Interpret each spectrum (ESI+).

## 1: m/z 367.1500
350.1248; 1.00 [C17H20NO7+ (loss of NH3)],
304.1190; 0.70 [C16H18NO5+ (loss of CH5NO2)],
349.1337; 0.69,
332.1145; 0.55 [C17H18NO6+ (loss of H2O + NH3)],
331.1198; 0.48,
323.1582; 0.43 [C16H23N2O5+ (loss of CO2)],
303.1220; 0.41,
349.0946; 0.40,
333.1375; 0.39,
201.0912; 0.37 [C13H13O2+ (loss of C4H10N2O5)],
322.1307; 0.37 [C16H20NO6+ (loss of CH3NO)],
215.1064; 0.36 [C14H15O2+ (loss of C3H8N2O5)],
351.1130; 0.36,
321.1387; 0.36,
157.1013; 0.35 [C12H13+],
213.0913; 0.30 [C14H13O2+ (loss of C3H10N2O5)],
173.0974; 0.28,
350.0893; 0.26,
257.1166; 0.20 [C16H17O3+ (loss of CH6N2O4)],
171.1170; 0.20 [C13H15+ (loss of C4H8N2O7)],
333.0972; 0.19,
124.0755; 0.18 [C7H10NO+],
175.0752; 0.18 [C11H11O2+ (loss of C6H12N2O5)],
231.1017; 0.18 [C14H15O3+ (loss of C3H8N2O4)],
145.1010; 0.18 [C11H13+],
197.0957; 0.17 [C14H13O+ (loss of C3H10N2O6)],
305.1455; 0.17,
187.0753; 0.17 [C12H11O2+ (loss of C5H12N2O5)],
351.1514; 0.17,
259.0959; 0.17 [C15H15O4+ (loss of C2H8N2O3)],
261.1126; 0.17 [C15H17O4+ (loss of C2H6N2O3)],
185.0967; 0.17 [C13H13O+ (loss of C4H10N2O6)],
286.1104; 0.16,
125.0597; 0.16 [C7H9O2+],
83.0494; 0.16 [C5H7O+],
95.0492; 0.16 [C6H7O+]
Which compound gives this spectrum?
Best ion formula, uncertain: C17H23N2O7+. A better scan would help confirm this. tR 179 s.
Structure candidates for C17H22N2O7 [M+H]+, most likely first: Tryptophan 2-C-mannoside, NC(Cc1c(C2OC(CO)C(O)C(O)C2O)[nH]c2ccccc12)C(=O)O 0.12; not listed 0.88

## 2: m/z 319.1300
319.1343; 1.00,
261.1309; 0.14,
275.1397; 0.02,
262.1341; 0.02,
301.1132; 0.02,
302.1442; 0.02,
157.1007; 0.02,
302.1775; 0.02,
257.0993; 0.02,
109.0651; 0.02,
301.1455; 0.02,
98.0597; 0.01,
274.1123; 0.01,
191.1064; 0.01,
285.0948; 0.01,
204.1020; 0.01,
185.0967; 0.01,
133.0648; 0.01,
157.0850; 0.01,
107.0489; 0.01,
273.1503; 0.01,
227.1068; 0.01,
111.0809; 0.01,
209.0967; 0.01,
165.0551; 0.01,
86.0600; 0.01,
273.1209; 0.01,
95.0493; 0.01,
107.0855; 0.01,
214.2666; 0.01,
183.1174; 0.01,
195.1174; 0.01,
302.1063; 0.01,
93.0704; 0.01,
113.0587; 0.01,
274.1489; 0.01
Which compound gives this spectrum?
Precursor loses CO2 to 275.1397. By mass alone: 157.1007 C12H13+, 111.0809 C7H11O+, 109.0651 C7H9O+, 107.0855 C8H11+, 93.0704 C7H9+, 86.0600 C4H8NO+. Formula: undetermined. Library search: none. tR 181 s.

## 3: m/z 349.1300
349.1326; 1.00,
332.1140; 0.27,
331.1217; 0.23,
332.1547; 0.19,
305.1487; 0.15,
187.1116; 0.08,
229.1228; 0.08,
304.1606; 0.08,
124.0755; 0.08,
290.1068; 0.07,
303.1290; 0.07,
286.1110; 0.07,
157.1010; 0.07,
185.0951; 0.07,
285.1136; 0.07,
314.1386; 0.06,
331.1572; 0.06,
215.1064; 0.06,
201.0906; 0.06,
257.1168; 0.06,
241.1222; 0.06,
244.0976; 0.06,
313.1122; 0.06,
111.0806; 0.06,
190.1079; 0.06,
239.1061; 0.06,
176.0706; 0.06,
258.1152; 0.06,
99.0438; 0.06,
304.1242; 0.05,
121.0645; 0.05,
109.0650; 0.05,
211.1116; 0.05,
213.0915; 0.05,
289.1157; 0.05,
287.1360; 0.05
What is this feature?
Best ion formula, uncertain: C18H21O7+. Possibly formed in the source. tR 182 s.

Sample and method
Source given for the study: environmental samples
Acquired on: Q Exactive
Preparation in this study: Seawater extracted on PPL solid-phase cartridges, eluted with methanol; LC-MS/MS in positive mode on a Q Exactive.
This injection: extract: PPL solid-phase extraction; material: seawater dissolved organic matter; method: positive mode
Dataset: Marine DOM Hawaii K-Bay Survey
Repository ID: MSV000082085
